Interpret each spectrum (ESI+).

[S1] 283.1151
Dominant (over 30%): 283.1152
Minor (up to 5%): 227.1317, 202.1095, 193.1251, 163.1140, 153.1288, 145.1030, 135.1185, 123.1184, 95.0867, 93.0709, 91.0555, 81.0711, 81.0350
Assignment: Tentative composition C12H20NaO6+. Another ion of the same compound would help confirm this. RT = 2.6 min

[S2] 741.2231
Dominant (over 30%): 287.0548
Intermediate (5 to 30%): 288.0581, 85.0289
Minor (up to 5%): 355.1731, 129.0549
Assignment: Tentatively CC1OC(Oc2c(-c3ccc(O)cc3)oc3cc(OC4OC(CO)C(O)C(O)C4OC4OC(C)C(O)C(O)C4O)cc(O)c3c2=O)C(O)C(O)C1O or a related isomer (C33H40O19, [M+H]+). Likely class: Flavonoids. Estimated probability 0.53. RT = 2.4 min.
Peak formulas, by exact mass: 287.0548 C15H11O6+; 85.0289 C4H5O2+
Structure candidates for C33H40O19 [M+H]+, most likely first: Kaempferol-3-Glucoside-2''-Rhamnoside-7-Rhamnoside, CC1OC(Oc2cc(O)c3c(=O)c(OC4OC(CO)C(O)C(O)C4OC4OC(C)C(O)C(O)C4O)c(-c4ccc(O)cc4)oc3c2)C(O)C(O)C1O, p=0.16; CC1OC(Oc2cc(O)c3c(=O)c(OC4OC(C)C(O)C(O)C4OC4OC(CO)C(O)C(O)C4O)c(-c4ccc(O)cc4)oc3c2)C(O)C(O)C1O, p=0.10; CC1OC(Oc2c(-c3ccc(O)cc3)oc3cc(OC4OC(CO)C(O)C(O)C4OC4OC(C)C(O)C(O)C4O)cc(O)c3c2=O)C(O)C(O)C1O, p=0.09; CC1OC(Oc2cc(O)c3c(=O)c(OC4OC(C)C(OC5OC(CO)C(O)C(O)C5O)C(O)C4O)c(-c4ccc(O)cc4)oc3c2)C(O)C(O)C1O, p=0.08; something else, p=0.57

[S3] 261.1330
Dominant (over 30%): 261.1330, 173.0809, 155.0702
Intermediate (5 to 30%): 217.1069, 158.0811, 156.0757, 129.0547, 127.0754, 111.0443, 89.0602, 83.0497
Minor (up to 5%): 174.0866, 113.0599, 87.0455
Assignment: Tentatively 1,4,7,10-tetraoxacyclohexadecane-11,16-dione, O=C1CCCCC(=O)OCCOCCOCCO1 (C12H20O6, [M+H]+). Estimated probability 0.53. RT = 2.6 min.
Peak formulas, by exact mass: 261.1330 precursor; 217.1069 C10H17O5+ (C2H4O lost); 173.0809 C8H13O4+ (C4H8O2 lost); 155.0702 C8H11O3+; 129.0547 C6H9O3+; 127.0754 C7H11O2+; 113.0599 C6H9O2+; 111.0443 C6H7O2+; 89.0602 C4H9O2+; 83.0497 C5H7O+
Structure candidates for C12H20O6 [M+H]+, most likely first: 1,4,7,10-tetraoxacyclohexadecane-11,16-dione, O=C1CCCCC(=O)OCCOCCOCCO1, p=0.53; something else, p=0.47

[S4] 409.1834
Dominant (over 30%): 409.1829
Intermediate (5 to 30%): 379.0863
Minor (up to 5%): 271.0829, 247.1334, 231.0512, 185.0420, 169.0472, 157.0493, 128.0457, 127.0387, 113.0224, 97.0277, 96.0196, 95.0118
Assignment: C19H30NaO8+; most likely C19H30O8 as [M+Na]+. No structure assigned. RT = 2.4 min

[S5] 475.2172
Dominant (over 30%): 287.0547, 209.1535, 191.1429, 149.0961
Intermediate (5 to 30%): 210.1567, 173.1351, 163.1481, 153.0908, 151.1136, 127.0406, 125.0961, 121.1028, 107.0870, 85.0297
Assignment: C22H35O11+; most likely C22H34O11 as [M+H]+. No structure assigned. This scan alone may not settle the call. Estimated probability 0.79. RT = 2.4 min.
Peak formulas, by exact mass: 209.1535 C13H21O2+; 191.1429 C13H19O+; 163.1481 C12H19+; 153.0908 C9H13O2+; 149.0961 C10H13O+; 125.0961 C8H13O+

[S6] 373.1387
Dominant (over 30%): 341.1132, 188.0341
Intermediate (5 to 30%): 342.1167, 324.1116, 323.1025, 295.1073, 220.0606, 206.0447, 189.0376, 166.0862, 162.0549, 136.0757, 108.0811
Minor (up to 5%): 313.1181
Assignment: C19H21N2O6+; most likely C19H20N2O6 as [M+H]+. No structure assigned. Estimated probability 0.74. RT = 2.6 min.
Peak formulas, by exact mass: 341.1132 C18H17N2O5+ (CH4O lost); 323.1025 C18H15N2O4+ (CH6O2 lost); 313.1181 C17H17N2O4+ (C2H4O2 lost); 295.1073 C17H15N2O3+ (C2H6O3 lost); 220.0606 C11H10NO4+; 206.0447 C10H8NO4+; 188.0341 C10H6NO3+; 166.0862 C9H12NO2+; 162.0549 C9H8NO2+; 136.0757 C8H10NO+; 108.0811 C7H10N+

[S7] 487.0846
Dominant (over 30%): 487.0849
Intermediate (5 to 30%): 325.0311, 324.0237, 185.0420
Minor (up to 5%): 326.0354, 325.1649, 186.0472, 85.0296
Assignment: Tentatively Hyperoside, O=c1c(OC2OC(CO)C(O)C(O)C2O)c(-c2ccc(O)c(O)c2)oc2cc(O)cc(O)c12 or a related isomer (C21H20O12, [M+Na]+). Likely class: Flavonoids. Estimated probability 0.63. RT = 2.6 min.
Peak formulas, by exact mass: 487.0849 precursor; 325.0311 C15H10NaO7+; 324.0237 C15H9NaO7+•; 185.0420 C6H10NaO5+
Structure candidates for C21H20O12 [M+Na]+, most likely first: Hyperoside, O=c1c(OC2OC(CO)C(O)C(O)C2O)c(-c2ccc(O)c(O)c2)oc2cc(O)cc(O)c12, p=0.63; Isoquercitroside, O=c1c(OC2OC(C(O)CO)C(O)C2O)c(-c2ccc(O)c(O)c2)oc2cc(O)cc(O)c12, p=0.08; something else, p=0.29

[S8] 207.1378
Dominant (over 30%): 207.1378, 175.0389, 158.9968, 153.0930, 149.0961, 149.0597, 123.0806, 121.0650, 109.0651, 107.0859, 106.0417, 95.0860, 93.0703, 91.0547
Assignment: C13H19O2+; most likely C13H18O2 as [M+H]+. No structure assigned. Estimated probability 0.72. RT = 2.4 min.
Peak formulas, by exact mass: 207.1378 precursor; 149.0961 C10H13O+ (C3H6O lost); 149.0597 C9H9O2+ (C4H10 lost); 123.0806 C8H11O+ (C5H8O lost); 121.0650 C8H9O+ (C5H10O lost); 109.0651 C7H9O+ (C6H10O lost); 107.0859 C8H11+; 106.0417 C7H6O+•; 95.0860 C7H11+; 93.0703 C7H9+; 91.0547 C7H7+

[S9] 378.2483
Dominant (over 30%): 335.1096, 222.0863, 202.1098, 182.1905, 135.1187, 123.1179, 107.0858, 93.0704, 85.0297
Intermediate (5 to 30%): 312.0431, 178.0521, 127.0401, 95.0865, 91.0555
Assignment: The ion is C18H36NO7+. RT = 2.4 min

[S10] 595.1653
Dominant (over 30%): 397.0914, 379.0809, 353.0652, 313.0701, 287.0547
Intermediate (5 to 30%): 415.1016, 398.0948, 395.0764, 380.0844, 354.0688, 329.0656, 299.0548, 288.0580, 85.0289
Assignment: The ion is C27H31O15+. Estimated probability 1.00. RT = 2.5 min.
Peak formulas, by exact mass: 415.1016 C21H19O9+; 397.0914 C21H17O8+; 353.0652 C19H13O7+; 329.0656 C17H13O7+; 313.0701 C17H13O6+; 299.0548 C16H11O6+; 287.0547 C15H11O6+; 85.0289 C4H5O2+

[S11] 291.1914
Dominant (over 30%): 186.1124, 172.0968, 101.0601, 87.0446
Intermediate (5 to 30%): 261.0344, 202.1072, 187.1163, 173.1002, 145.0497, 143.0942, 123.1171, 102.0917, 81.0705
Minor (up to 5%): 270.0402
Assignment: Fragments with one fitting formula: 123.1171 C9H15+, 102.0917 C5H12NO+, 101.0601 C5H9O2+, 87.0446 C4H7O2+, 81.0705 C6H9+. Candidate ion formulas, none certain: C13H27N2O5+ (score 0.46, explains 72%). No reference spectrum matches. RT = 2.6 min

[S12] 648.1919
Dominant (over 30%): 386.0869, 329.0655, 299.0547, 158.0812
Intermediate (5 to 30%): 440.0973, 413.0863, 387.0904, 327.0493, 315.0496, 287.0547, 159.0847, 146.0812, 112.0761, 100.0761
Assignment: Fragments with one fitting formula: 146.0812 C6H12NO3+, 112.0761 C6H10NO+, 100.0761 C5H10NO+. Formula: undetermined. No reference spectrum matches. RT = 2.6 min

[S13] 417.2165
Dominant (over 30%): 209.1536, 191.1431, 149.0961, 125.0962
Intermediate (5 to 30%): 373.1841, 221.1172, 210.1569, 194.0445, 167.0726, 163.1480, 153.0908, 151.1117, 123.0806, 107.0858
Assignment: Fragments with one fitting formula: 163.1480 C12H19+, 125.0962 C8H13O+, 123.0806 C8H11O+, 107.0858 C8H11+. Candidate ion formulas, none certain: C26H29N2O3+ (score 0.50, explains 83%). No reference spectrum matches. RT = 2.5 min

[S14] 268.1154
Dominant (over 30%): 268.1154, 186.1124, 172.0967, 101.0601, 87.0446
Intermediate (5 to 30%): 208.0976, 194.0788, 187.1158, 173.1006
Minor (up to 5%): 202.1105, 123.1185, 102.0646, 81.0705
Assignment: C11H19NNaO5+; most likely C11H19NO5 as [M+Na]+. No structure assigned. Likely class: Carboxylic acids and derivatives. Another ion of the same compound would help confirm this. Estimated probability 0.84. RT = 2.6 min.
Peak formulas, by exact mass: 268.1154 precursor; 208.0976 C11H14NO3+ (H5NaO2 lost); 194.0788 C8H13NNaO3+ (C3H6O2 lost); 186.1124 C9H16NO3+ (C2H3NaO2 lost); 172.0967 C8H14NO3+ (C3H5NaO2 lost); 101.0601 C5H9O2+; 87.0446 C4H7O2+; 81.0705 C6H9+

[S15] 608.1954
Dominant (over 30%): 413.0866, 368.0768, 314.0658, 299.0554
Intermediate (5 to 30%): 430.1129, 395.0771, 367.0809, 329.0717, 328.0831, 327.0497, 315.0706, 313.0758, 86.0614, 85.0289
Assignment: C28H34NO14+; most likely C28H33NO14 as [M+H]+. No structure assigned. This scan alone may not settle the call. Estimated probability 0.84. RT = 2.3 min.
Peak formulas, by exact mass: 430.1129 C21H20NO9+; 413.0866 C21H17O9+; 368.0768 C19H14NO7+; 367.0809 C20H15O7+; 329.0717 C10H17O12+; 328.0831 C17H14NO6+; 327.0497 C17H11O7+; 314.0658 C16H12NO6+; 313.0758 C10H17O11+; 299.0554 C16H11O6+; 85.0289 C4H5O2+

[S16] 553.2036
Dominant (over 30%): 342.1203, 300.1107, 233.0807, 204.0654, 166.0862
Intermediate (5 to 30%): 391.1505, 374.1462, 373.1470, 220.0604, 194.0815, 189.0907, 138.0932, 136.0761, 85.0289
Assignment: Losses from the precursor: C6H10O5 to 391.1505. Fragments with one fitting formula: 136.0761 C8H10NO+, 85.0289 C4H5O2+. Commonly read as 136.0761 (tyrosine immonium), though other structures fit. Candidate ion formulas, none certain: C25H33N2O12+ (score 0.11, explains 92%). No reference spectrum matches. RT = 2.5 min

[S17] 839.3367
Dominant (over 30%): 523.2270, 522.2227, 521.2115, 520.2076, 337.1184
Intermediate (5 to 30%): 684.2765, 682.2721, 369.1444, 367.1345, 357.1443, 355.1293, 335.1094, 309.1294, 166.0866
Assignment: Tentative composition C41H51N4O15+. Estimated probability 0.72. RT = 2.6 min.
Peak formulas, by exact mass: 684.2765 C34H42N3O12+; 682.2721 C32H44NO15+; 522.2227 C28H32N3O7+; 520.2076 C28H30N3O7+; 369.1444 C20H21N2O5+; 357.1443 C19H21N2O5+; 355.1293 C19H19N2O5+; 337.1184 C19H17N2O4+; 335.1094 C12H19N2O9+; 166.0866 C9H12NO2+

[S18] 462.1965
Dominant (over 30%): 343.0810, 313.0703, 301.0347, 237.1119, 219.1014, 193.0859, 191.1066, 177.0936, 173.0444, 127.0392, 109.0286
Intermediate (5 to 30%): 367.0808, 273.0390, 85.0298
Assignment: C20H32NO11+; most likely C20H28O11 as [M+NH4]+. No structure assigned. Estimated probability 0.86. RT = 2.6 min.
Peak formulas, by exact mass: 237.1119 C13H17O4+; 219.1014 C13H15O3+; 193.0859 C11H13O3+; 191.1066 C12H15O2+; 173.0444 C7H9O5+; 127.0392 C6H7O3+; 109.0286 C6H5O2+

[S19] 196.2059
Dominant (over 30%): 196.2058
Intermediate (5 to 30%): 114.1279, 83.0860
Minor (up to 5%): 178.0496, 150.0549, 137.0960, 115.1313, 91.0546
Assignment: Likely N,N-Dicyclohexylmethylamine, CN(C1CCCCC1)C1CCCCC1 (C13H25N, [M+H]+). Likely class: Organonitrogen compounds. Estimated probability 0.78. RT = 2.4 min.
Peak formulas, by exact mass: 196.2058 precursor; 114.1279 C7H16N+ (piece *N(C)C1CCCCC1); 83.0860 C6H11+ (piece *C1CCCCC1)
Structure candidates for C13H25N [M+H]+, most likely first: N,N-Dicyclohexylmethylamine, CN(C1CCCCC1)C1CCCCC1, p=0.78; N-hept-6-enylcyclohexanamine, C=CCCCCCNC1CCCCC1, p=0.16; something else, p=0.06

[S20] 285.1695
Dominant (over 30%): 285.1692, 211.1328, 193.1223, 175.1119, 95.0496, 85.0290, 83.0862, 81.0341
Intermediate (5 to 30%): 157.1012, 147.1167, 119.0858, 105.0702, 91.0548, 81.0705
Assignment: C15H25O5+; most likely C15H24O5 as [M+H]+. No structure assigned. Estimated probability 0.71. RT = 2.5 min.
Peak formulas, by exact mass: 285.1692 precursor; 211.1328 C12H19O3+ (C3H6O2 lost); 193.1223 C12H17O2+ (C3H8O3 lost); 175.1119 C12H15O+; 157.1012 C12H13+; 147.1167 C11H15+; 119.0858 C9H11+; 105.0702 C8H9+; 95.0496 C6H7O+; 91.0548 C7H7+; 85.0290 C4H5O2+; 83.0862 C6H11+; 81.0705 C6H9+; 81.0341 C5H5O+
Structure candidates for C15H24O5 [M+H]+, most likely first: O=C(CCCCCCCc1ccco1)OCC(O)CO (in silico), p=0.11; CCC=CCC1C(=O)CCC1CC(=O)OCC(O)CO, p=0.10; something else, p=0.79

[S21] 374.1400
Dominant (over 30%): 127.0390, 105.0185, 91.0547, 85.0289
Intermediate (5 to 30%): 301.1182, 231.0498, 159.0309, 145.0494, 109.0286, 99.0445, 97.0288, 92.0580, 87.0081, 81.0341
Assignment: Fragments with one fitting formula: 127.0390 C6H7O3+, 109.0286 C6H5O2+, 105.0185 C3H5O4+, 99.0445 C5H7O2+, 97.0288 C5H5O2+, 91.0547 C7H7+, 87.0081 C3H3O3+, 85.0289 C4H5O2+, 81.0341 C5H5O+. Commonly read as 91.0547 (benzyl or tropylium), though other structures fit. Formula: undetermined. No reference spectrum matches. RT = 2.4 min

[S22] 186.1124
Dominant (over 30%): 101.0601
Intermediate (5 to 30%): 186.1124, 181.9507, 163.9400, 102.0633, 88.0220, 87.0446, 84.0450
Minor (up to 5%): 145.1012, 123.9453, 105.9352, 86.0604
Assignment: Tentative composition C9H16NO3+. Estimated probability 0.78. RT = 2.6 min.
Peak formulas, by exact mass: 186.1124 precursor; 101.0601 C5H9O2+ (C4H7NO lost); 87.0446 C4H7O2+ (C5H9NO lost); 84.0450 C4H6NO+

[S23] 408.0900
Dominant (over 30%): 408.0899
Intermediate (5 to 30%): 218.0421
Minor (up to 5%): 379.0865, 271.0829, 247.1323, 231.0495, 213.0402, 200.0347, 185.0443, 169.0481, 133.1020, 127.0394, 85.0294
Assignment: Tentative composition C16H19NNaO10+. Estimated probability 0.51. RT = 2.5 min.
Peak formulas, by exact mass: 408.0899 precursor; 379.0865 C15H18NNaO9+•; 271.0829 C12H15O7+; 231.0495 C9H11O7+; 218.0421 C9H9NNaO4+; 213.0402 C9H9O6+; 200.0347 C11H6NO3+; 185.0443 C8H9O5+; 169.0481 C6H10NaO4+; 133.1020 C10H13+; 127.0394 C6H7O3+; 85.0294 C4H5O2+

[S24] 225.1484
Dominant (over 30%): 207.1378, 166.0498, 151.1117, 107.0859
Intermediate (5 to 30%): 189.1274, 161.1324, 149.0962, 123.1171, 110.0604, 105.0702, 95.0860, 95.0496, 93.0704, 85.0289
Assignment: C13H21O3+; most likely C13H20O3 as [M+H]+. No structure assigned. Estimated probability 0.95. RT = 2.4 min.
Peak formulas, by exact mass: 207.1378 C13H19O2+ (H2O lost); 189.1274 C13H17O+ (2 H2O lost); 161.1324 C12H17+ (CH2O2 + H2O lost); 151.1117 C10H15O+ (C3H6O2 lost); 149.0962 C10H13O+ (C3H8O2 lost); 123.1171 C9H15+; 107.0859 C8H11+; 105.0702 C8H9+; 95.0860 C7H11+; 95.0496 C6H7O+; 93.0704 C7H9+; 85.0289 C4H5O2+

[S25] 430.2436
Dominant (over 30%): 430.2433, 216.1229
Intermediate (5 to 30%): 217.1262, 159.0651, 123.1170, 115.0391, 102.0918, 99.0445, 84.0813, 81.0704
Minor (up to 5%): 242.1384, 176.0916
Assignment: Likely COC(=O)CCC(=O)OCCN1C(C)(C)CC(OC(=O)CCC(=O)OC)CC1(C)C (C21H35NO8, [M+H]+). Likely class: Carboxylic acids and derivatives. Estimated probability 0.78. RT = 2.6 min.
Peak formulas, by exact mass: 430.2433 precursor; 216.1229 C10H18NO4+; 176.0916 C7H14NO4+; 159.0651 C7H11O4+ (piece *CCOC(=O)CCC(=O)OC); 123.1170 C9H15+; 115.0391 C5H7O3+ (piece *C(=O)CCC(=O)OC); 102.0918 C5H12NO+; 99.0445 C5H7O2+; 84.0813 C5H10N+ tetrahydropyridinium (piperidine type); 81.0704 C6H9+
Structure candidates for C21H35NO8 [M+H]+, most likely first: COC(=O)CCC(=O)OCCN1C(C)(C)CC(OC(=O)CCC(=O)OC)CC1(C)C, p=0.78; something else, p=0.22

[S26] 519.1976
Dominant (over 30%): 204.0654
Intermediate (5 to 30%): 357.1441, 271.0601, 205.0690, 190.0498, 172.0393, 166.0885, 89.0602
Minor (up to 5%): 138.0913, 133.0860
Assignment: Tentative composition C25H31N2O10+. Another ion of the same compound would help confirm this. Estimated probability 0.69. RT = 2.3 min.
Peak formulas, by exact mass: 357.1441 C19H21N2O5+; 271.0601 C15H11O5+; 204.0654 C11H10NO3+; 190.0498 C10H8NO3+; 172.0393 C10H6NO2+; 133.0860 C6H13O3+; 89.0602 C4H9O2+

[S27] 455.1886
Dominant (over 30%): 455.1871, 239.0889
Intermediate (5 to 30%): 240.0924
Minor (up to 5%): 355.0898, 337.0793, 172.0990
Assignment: Likely metal adduct ion. Estimated probability 0.53. RT = 2.4 min

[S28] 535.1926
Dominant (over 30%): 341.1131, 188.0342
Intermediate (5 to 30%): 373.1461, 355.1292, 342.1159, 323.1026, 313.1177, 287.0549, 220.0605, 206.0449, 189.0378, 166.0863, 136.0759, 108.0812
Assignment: Losses from the precursor: C6H12O6 to 355.1292. Fragments with one fitting formula: 136.0759 C8H10NO+, 108.0812 C7H10N+. Candidate ion formulas, none certain: C25H31N2O11+ (score 0.29, explains 90%). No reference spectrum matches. RT = 2.7 min

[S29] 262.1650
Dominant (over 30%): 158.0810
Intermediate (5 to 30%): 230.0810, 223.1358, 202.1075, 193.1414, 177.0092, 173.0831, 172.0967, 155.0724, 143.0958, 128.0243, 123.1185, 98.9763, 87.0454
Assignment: Tentative composition C12H24NO5+. The call may need more than this one scan. RT = 2.5 min

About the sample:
Source: Zea mays
Instrument: Q-Exactive
Sample: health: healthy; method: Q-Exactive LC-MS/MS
Study: 3D-Maize I
